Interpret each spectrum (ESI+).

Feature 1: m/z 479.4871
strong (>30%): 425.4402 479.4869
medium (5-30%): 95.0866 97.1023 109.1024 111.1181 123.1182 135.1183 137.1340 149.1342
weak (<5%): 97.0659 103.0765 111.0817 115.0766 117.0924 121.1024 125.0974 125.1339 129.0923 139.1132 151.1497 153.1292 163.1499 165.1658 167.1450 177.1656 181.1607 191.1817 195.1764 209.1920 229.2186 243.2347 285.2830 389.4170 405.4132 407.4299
Tentative composition C32H63O2+. RT 3876 s.
Annotated peaks: 95.0866 C7H11+; 97.0659 C6H9O+; 97.1023 C7H13+; 103.0765 C5H11O2+; 109.1024 C8H13+; 111.1181 C8H15+; 121.1024 C9H13+; 123.1182 C9H15+; 125.0974 C8H13O+; 125.1339 C9H17+; 135.1183 C10H15+; 137.1340 C10H17+; 139.1132 C9H15O+; 149.1342 C11H17+; 151.1497 C11H19+; 153.1292 C10H17O+; 163.1499 C12H19+; 167.1450 C11H19O+; 177.1656 C13H21+; 181.1607 C12H21O+; 191.1817 C14H23+; 195.1764 C13H23O+; 405.4132 C28H53O+; 425.4402 C28H57O2+; 479.4869 precursor

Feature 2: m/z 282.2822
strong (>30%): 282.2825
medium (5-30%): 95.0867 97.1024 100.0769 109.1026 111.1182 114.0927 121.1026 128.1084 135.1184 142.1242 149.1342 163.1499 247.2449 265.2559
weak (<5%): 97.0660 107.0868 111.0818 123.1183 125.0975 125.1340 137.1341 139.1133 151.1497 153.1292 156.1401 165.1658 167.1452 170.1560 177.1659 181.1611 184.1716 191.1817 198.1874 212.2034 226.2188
Likely the lipid FA 18:1 amide (C18H35NO, [M+H]+). RT 3881 s.
Annotated peaks: 95.0867 C7H11+; 97.0660 C6H9O+; 97.1024 C7H13+; 100.0769 C5H10NO+; 107.0868 C8H11+; 109.1026 C8H13+; 111.0818 C7H11O+; 111.1182 C8H15+; 114.0927 C6H12NO+; 121.1026 C9H13+; 123.1183 C9H15+; 125.0975 C8H13O+; 125.1340 C9H17+; 128.1084 C7H14NO+; 135.1184 C10H15+; 137.1341 C10H17+; 139.1133 C9H15O+; 142.1242 C8H16NO+; 149.1342 C11H17+; 151.1497 C11H19+; 153.1292 C10H17O+; 156.1401 C9H18NO+; 165.1658 C12H21+; 167.1452 C11H19O+; 170.1560 C10H20NO+; 181.1611 C12H21O+; 184.1716 C11H22NO+; 198.1874 C12H24NO+; 212.2034 C13H26NO+; 226.2188 C14H28NO+; 247.2449 C18H31+; 265.2559 C18H33O+; 282.2825 precursor

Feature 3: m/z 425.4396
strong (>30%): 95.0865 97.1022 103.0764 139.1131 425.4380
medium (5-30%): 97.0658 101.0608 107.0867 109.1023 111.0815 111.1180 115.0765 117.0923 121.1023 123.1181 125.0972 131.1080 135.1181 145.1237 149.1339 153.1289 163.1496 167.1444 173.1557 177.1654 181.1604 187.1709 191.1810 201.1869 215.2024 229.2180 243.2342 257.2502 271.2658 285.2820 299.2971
[M+H]+ of C28H56O2; a weak lead is methyl heptacosanoate, CCCCCCCCCCCCCCCCCCCCCCCCCCC(=O)OC or something close to it. RT 3888 s.
Structure candidates for C28H56O2 [M+H]+, most likely first: 0.14 methyl heptacosanoate, CCCCCCCCCCCCCCCCCCCCCCCCCCC(=O)OC; 0.04 ethyl hexacosanoate, CCCCCCCCCCCCCCCCCCCCCCCCCC(=O)OCC; 0.03 octacosanoate, CCCCCCCCCCCCCCCCCCCCCCCCCCCC(=O)O; 0.79 something else
Annotated peaks: 95.0865 C7H11+; 97.0658 C6H9O+; 97.1022 C7H13+; 101.0608 C5H9O2+; 103.0764 C5H11O2+; 107.0867 C8H11+; 109.1023 C8H13+; 111.0815 C7H11O+; 111.1180 C8H15+; 115.0765 C6H11O2+; 117.0923 C6H13O2+; 121.1023 C9H13+; 123.1181 C9H15+; 125.0972 C8H13O+; 131.1080 C7H15O2+; 135.1181 C10H15+; 139.1131 C9H15O+; 145.1237 C8H17O2+; 149.1339 C11H17+; 153.1289 C10H17O+; 163.1496 C12H19+; 167.1444 C11H19O+; 173.1557 C10H21O2+; 177.1654 C13H21+; 181.1604 C12H21O+; 187.1709 C11H23O2+; 191.1810 C14H23+; 201.1869 C12H25O2+; 215.2024 C13H27O2+; 229.2180 C14H29O2+; 243.2342 C15H31O2+; 257.2502 C16H33O2+; 271.2658 C17H35O2+; 285.2820 C18H37O2+; 299.2971 C19H39O2+; 425.4380 precursor

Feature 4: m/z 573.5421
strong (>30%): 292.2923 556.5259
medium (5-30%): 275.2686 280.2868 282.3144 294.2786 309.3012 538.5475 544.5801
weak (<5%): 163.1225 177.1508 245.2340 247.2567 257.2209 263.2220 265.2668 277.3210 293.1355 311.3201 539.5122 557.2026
Ion formula C37H69N2O2+; adduct and structure open. This scan alone may not settle the call. RT 3910 s.

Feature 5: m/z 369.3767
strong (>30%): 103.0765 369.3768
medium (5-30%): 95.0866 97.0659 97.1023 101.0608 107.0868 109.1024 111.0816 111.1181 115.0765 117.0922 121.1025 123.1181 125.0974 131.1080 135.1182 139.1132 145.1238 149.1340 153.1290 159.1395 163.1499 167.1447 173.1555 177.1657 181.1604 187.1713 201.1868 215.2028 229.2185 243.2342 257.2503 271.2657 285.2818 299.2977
[M+H]+ of C24H48O2; a weak lead is Methyl tricosanoate, CCCCCCCCCCCCCCCCCCCCCCC(=O)OC or something close to it. Class: Fatty Acyls. RT 3915 s.
Structure candidates for C24H48O2 [M+H]+, most likely first: 0.40 Methyl tricosanoate, CCCCCCCCCCCCCCCCCCCCCCC(=O)OC; 0.05 Ethyl docosanoate, CCCCCCCCCCCCCCCCCCCCCC(=O)OCC; 0.55 something else
Annotated peaks: 95.0866 C7H11+; 97.0659 C6H9O+; 97.1023 C7H13+; 101.0608 C5H9O2+; 103.0765 C5H11O2+; 107.0868 C8H11+; 109.1024 C8H13+; 111.0816 C7H11O+; 111.1181 C8H15+; 115.0765 C6H11O2+; 117.0922 C6H13O2+; 121.1025 C9H13+; 123.1181 C9H15+; 125.0974 C8H13O+; 131.1080 C7H15O2+; 135.1182 C10H15+; 139.1132 C9H15O+; 145.1238 C8H17O2+; 149.1340 C11H17+; 153.1290 C10H17O+; 159.1395 C9H19O2+; 163.1499 C12H19+; 167.1447 C11H19O+; 173.1555 C10H21O2+; 177.1657 C13H21+; 181.1604 C12H21O+; 187.1713 C11H23O2+; 201.1868 C12H25O2+; 215.2028 C13H27O2+; 229.2185 C14H29O2+; 243.2342 C15H31O2+; 257.2503 C16H33O2+; 271.2657 C17H35O2+; 285.2818 C18H37O2+; 299.2977 C19H39O2+; 369.3768 precursor

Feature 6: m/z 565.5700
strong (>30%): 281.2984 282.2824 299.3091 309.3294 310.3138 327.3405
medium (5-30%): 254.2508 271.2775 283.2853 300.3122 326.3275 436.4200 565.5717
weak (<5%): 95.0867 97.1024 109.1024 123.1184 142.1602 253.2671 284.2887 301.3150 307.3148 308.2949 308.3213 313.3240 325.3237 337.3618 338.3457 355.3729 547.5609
[M+H]+ of C36H72N2O2; probably N-[2-(hexadecanoylamino)ethyl]octadecanamide, CCCCCCCCCCCCCCCCCC(=O)NCCNC(=O)CCCCCCCCCCCCCCC or a near isomer. RT 3929 s.
Structure candidates for C36H72N2O2 [M+H]+, most likely first: 0.72 N-[2-(hexadecanoylamino)ethyl]octadecanamide, CCCCCCCCCCCCCCCCCC(=O)NCCNC(=O)CCCCCCCCCCCCCCC; 0.28 something else
Annotated peaks: 254.2508 C16H32NO+; 271.2775 C16H35N2O+; 281.2984 C18H37N2+; 282.2824 C18H36NO+; 299.3091 C18H39N2O+; 309.3294 C20H41N2+; 310.3138 C20H40NO+; 327.3405 C20H43N2O+; 436.4200 C28H54NO2+; 565.5717 precursor

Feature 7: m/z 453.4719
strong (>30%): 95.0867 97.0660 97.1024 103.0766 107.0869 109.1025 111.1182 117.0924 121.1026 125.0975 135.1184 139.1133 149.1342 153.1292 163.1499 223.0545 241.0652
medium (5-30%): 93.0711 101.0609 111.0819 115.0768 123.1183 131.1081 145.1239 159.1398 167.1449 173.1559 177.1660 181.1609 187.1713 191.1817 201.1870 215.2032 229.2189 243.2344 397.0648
Tentative composition C30H61O2+. Class: Fatty Acyls. RT 3934 s.
Annotated peaks: 93.0711 C7H9+; 95.0867 C7H11+; 97.0660 C6H9O+; 97.1024 C7H13+; 101.0609 C5H9O2+; 103.0766 C5H11O2+; 107.0869 C8H11+; 109.1025 C8H13+; 111.0819 C7H11O+; 111.1182 C8H15+; 115.0768 C6H11O2+; 117.0924 C6H13O2+; 121.1026 C9H13+; 123.1183 C9H15+; 125.0975 C8H13O+; 131.1081 C7H15O2+; 135.1184 C10H15+; 139.1133 C9H15O+; 145.1239 C8H17O2+; 149.1342 C11H17+; 153.1292 C10H17O+; 159.1398 C9H19O2+; 163.1499 C12H19+; 167.1449 C11H19O+; 173.1559 C10H21O2+; 177.1660 C13H21+; 181.1609 C12H21O+; 187.1713 C11H23O2+; 191.1817 C14H23+; 201.1870 C12H25O2+; 215.2032 C13H27O2+; 229.2189 C14H29O2+; 243.2344 C15H31O2+

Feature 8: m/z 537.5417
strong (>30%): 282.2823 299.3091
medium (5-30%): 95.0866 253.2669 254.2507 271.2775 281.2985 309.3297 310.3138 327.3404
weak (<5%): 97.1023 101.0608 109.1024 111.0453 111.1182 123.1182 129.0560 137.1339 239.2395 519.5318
Likely formula C34H68N2O2 ([M+H]+, ion C34H69N2O2+). Class: Fatty Acyls. RT 3972 s.
Structure candidates for C34H68N2O2 [M+H]+, most likely first: 0.30 N-[2-(hexadecanoylamino)ethyl]hexadecanamide, CCCCCCCCCCCCCCCC(=O)NCCNC(=O)CCCCCCCCCCCCCCC; 0.04 CCCCCCCCCCCCCCCCCC(=O)NCCNC(=O)CCCCCCCCCCCCC (in silico); 0.66 something else
Annotated peaks: 95.0866 C7H11+; 109.1024 C8H13+; 253.2669 C16H33N2+; 254.2507 C16H32NO+; 271.2775 C16H35N2O+; 281.2985 C18H37N2+; 282.2823 C18H36NO+; 299.3091 C18H39N2O+; 309.3297 C20H41N2+; 310.3138 C20H40NO+; 327.3404 C20H43N2O+

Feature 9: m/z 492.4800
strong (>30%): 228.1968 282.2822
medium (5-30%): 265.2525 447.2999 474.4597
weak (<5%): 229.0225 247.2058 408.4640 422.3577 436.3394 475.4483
A weak lead: Cer 32:1;O2, C32H63NO3, [M+H-H2O]+. RT 3980 s.
Annotated peaks: 228.1968 C13H26NO2+; 265.2525 C18H33O+; 282.2822 C18H36NO+

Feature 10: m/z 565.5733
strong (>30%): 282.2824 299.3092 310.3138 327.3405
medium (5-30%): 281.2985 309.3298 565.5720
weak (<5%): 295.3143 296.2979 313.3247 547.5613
[M+H]+ of C36H72N2O2; probably N-[2-(hexadecanoylamino)ethyl]octadecanamide, CCCCCCCCCCCCCCCCCC(=O)NCCNC(=O)CCCCCCCCCCCCCCC or a near isomer. Class: Fatty Acyls. RT 3994 s.
Structure candidates for C36H72N2O2 [M+H]+, most likely first: 0.73 N-[2-(hexadecanoylamino)ethyl]octadecanamide, CCCCCCCCCCCCCCCCCC(=O)NCCNC(=O)CCCCCCCCCCCCCCC; 0.27 something else
Annotated peaks: 281.2985 C18H37N2+; 282.2824 C18H36NO+; 296.2979 C19H38NO+; 299.3092 C18H39N2O+; 309.3298 C20H41N2+; 310.3138 C20H40NO+; 327.3405 C20H43N2O+; 565.5720 precursor

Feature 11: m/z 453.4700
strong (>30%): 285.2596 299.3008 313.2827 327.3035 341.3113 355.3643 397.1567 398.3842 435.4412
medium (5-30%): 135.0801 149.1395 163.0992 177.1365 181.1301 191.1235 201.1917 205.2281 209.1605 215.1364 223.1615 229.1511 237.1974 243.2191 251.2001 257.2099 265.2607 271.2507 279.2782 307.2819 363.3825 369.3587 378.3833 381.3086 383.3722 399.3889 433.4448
Tentative composition C30H61O2+. This scan alone may not settle the call. Some main peaks are unassigned, so the spectrum may be mixed. RT 3996 s.

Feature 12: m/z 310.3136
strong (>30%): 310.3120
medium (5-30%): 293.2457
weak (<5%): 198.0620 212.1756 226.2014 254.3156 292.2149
Tentative composition C20H40NO+. May be an in-source fragment. RT 4011 s.

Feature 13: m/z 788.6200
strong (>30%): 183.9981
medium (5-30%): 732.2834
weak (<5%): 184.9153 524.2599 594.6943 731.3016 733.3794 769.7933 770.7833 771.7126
Likely formula C44H86NO8P ([M+H]+, ion C44H87NO8P+). Class: Glycerophospholipids. This scan alone may not settle the call. RT 4023 s.

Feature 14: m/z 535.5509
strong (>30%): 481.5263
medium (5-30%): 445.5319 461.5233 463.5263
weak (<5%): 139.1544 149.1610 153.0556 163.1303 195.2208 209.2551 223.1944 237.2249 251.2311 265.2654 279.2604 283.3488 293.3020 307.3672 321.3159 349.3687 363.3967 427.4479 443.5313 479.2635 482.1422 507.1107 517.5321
Reads as inorganic or metal-containing ion. This scan alone may not settle the call. RT 4032 s.

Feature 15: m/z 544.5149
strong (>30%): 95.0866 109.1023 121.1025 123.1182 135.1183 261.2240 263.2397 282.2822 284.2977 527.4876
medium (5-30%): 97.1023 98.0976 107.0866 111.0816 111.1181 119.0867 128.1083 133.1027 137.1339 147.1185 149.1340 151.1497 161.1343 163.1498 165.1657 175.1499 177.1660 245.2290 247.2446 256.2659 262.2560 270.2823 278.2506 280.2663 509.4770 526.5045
Tentative composition C36H66NO2+. RT 4034 s.
Annotated peaks: 95.0866 C7H11+; 97.1023 C7H13+; 107.0866 C8H11+; 109.1023 C8H13+; 111.0816 C7H11O+; 111.1181 C8H15+; 119.0867 C9H11+; 121.1025 C9H13+; 123.1182 C9H15+; 133.1027 C10H13+; 135.1183 C10H15+; 137.1339 C10H17+; 147.1185 C11H15+; 149.1340 C11H17+; 151.1497 C11H19+; 161.1343 C12H17+; 163.1498 C12H19+; 165.1657 C12H21+; 175.1499 C13H19+; 177.1660 C13H21+; 245.2290 C18H29+; 247.2446 C18H31+; 256.2659 C16H34NO+; 261.2240 C18H29O+; 262.2560 C18H32N+; 263.2397 C18H31O+; 270.2823 C17H36NO+; 278.2506 C18H32NO+; 280.2663 C18H34NO+; 282.2822 C18H36NO+; 284.2977 C18H38NO+; 509.4770 C36H61O+; 526.5045 C36H64NO+; 527.4876 C36H63O2+

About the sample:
Species: Mus musculus
Mass spectrometer: LTQ Orbitrap Velos
Study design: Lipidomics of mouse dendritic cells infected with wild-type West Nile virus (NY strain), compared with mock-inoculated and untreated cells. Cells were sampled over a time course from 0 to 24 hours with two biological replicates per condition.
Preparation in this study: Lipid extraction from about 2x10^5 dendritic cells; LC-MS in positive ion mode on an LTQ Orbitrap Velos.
Sample metadata: method: lipidomics, positive mode, LTQ Orbitrap Velos; time: 0 h; treatment: untreated; material: dendritic cells
Data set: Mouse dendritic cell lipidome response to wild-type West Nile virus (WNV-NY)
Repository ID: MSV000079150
